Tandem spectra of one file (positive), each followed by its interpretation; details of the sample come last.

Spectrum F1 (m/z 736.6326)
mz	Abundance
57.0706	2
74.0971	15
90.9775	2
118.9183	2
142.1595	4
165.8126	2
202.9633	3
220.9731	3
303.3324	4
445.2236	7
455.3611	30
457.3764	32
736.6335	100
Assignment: By mass alone: 142.1595 C9H20N+, 74.0971 C4H12N+. Formula candidates: C40H87N3O6P+ (score 0.38, explains 55%). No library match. RT 13.9 min.

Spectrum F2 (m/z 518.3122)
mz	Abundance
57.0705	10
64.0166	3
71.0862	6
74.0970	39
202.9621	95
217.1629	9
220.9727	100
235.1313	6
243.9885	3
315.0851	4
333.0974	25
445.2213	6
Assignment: By mass alone: 74.0970 C4H12N+, 71.0862 C5H11+, 57.0705 C4H9+. No confident formula. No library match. RT 13.9 min.

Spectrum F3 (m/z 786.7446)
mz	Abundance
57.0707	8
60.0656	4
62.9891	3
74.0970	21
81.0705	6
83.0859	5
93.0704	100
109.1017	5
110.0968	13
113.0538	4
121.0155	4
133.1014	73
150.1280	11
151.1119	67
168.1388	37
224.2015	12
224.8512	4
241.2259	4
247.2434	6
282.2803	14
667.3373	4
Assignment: By mass alone: 168.1388 C10H18NO+, 151.1119 C10H15O+, 150.1280 C10H16N+, 133.1014 C10H13+, 110.0968 C7H12N+, 93.0704 C7H9+, 83.0859 C6H11+, 81.0705 C6H9+, 74.0970 C4H12N+. No confident formula. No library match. RT 13.7 min.

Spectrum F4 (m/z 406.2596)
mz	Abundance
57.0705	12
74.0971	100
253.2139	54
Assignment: By mass alone: 74.0971 C4H12N+, 57.0705 C4H9+. No confident formula. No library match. RT 13.6 min.

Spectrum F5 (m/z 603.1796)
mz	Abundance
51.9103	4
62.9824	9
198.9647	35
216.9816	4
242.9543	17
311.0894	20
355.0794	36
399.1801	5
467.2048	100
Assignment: Formula candidates: C21H36N2O16P+ (score 0.26, explains 78%). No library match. RT 13.8 min.

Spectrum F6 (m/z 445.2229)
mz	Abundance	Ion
57.0705	18	C4H9+
64.0165	5
71.0860	16	C5H11+
74.0969	21
202.9622	100	C4H4NaO6S+
220.9726	87	C4H6NaO7S+
235.1302	3
243.9869	4
303.3139	8
333.0967	4
Assignment: Tentatively Docusate, CCCCC(CC)COC(=O)CC(C(=O)OCC(CC)CCCC)S(=O)(=O)O (C20H38O7S, [M+Na]+). (p = 0.56). RT 13.8 min.
Possible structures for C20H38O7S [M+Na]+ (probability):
Docusate, CCCCC(CC)COC(=O)CC(C(=O)OCC(CC)CCCC)S(=O)(=O)O: 0.56
none of these: 0.44

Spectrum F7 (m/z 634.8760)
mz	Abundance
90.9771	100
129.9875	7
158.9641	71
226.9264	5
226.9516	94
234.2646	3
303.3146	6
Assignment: Reads as inorganic or metal-containing ion. (p = 0.80). RT 13.9 min.

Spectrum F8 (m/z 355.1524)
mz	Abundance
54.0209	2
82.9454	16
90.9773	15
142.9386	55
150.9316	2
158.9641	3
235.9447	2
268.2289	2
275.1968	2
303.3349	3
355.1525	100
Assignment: Reads as siloxane background ion. A better scan would help confirm this. (p = 0.93). RT 13.7 min.

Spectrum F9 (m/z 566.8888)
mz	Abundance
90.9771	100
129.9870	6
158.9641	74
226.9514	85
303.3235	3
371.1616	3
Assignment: Reads as inorganic or metal-containing ion. (p = 0.80). RT 13.6 min.

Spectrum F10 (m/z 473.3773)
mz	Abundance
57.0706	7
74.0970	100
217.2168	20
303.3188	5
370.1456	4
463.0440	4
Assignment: By mass alone: 74.0970 C4H12N+. Formula candidates: C26H53N2O3S+ (score 0.24, explains 63%). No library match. RT 13.7 min.

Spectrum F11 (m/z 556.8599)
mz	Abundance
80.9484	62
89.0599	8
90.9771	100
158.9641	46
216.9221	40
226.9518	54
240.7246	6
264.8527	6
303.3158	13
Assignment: Reads as inorganic or metal-containing ion. (p = 0.80). RT 13.6 min.

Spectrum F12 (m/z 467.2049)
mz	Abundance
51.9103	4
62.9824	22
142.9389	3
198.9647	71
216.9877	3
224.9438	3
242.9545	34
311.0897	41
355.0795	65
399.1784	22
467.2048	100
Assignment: Formula candidates: C20H36O10P+ (score 0.17, explains 66%). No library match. RT 13.8 min.

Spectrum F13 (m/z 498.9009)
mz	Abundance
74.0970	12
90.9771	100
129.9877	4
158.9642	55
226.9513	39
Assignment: Likely salt cluster ion: C7H3O10F6Na6+. (p = 0.96). RT 13.8 min.

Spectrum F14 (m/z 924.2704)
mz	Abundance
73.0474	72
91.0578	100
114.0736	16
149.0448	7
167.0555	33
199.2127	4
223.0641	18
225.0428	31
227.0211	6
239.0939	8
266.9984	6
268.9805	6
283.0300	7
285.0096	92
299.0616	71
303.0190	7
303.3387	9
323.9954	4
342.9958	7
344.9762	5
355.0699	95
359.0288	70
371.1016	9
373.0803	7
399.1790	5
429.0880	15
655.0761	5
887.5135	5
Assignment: Reads as siloxane background ion. (p = 0.95). RT 13.8 min.

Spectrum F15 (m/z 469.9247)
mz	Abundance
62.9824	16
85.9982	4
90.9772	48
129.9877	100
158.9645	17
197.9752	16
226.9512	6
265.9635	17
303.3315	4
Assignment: Reads as inorganic or metal-containing ion. (p = 0.80). RT 13.5 min.

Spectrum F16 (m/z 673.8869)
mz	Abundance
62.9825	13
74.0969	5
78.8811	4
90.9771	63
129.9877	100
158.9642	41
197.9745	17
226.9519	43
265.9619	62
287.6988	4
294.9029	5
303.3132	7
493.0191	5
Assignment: Reads as inorganic or metal-containing ion. (p = 0.80). RT 13.7 min.

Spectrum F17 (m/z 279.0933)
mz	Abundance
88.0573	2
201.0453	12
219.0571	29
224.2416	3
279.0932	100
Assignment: Ion formula probably C18H16OP+. A better scan would help confirm this. RT 13.6 min.

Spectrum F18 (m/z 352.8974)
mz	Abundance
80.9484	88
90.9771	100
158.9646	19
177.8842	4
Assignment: Reads as inorganic or metal-containing ion. (p = 0.80). RT 13.8 min.

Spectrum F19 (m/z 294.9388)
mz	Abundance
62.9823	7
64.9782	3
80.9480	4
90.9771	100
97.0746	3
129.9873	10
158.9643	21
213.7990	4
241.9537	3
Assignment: Reads as inorganic or metal-containing ion. (p = 0.80). RT 13.8 min.

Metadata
Source given for the study: environmental samples
MS platform: Q Exactive HF
Preparation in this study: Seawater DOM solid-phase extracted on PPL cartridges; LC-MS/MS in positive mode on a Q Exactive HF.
Setting: ocean cast 43
Method: LC-MS/MS positive mode, Q Exactive HF
Material: seawater dissolved organic matter
Extract: PPL solid-phase extraction
Data set: LC-MS/MS based non-targeted metabolomics from PPL solid-phase-extracted DOM from EXPORTS
Keywords: DOM, LC-MS/MS
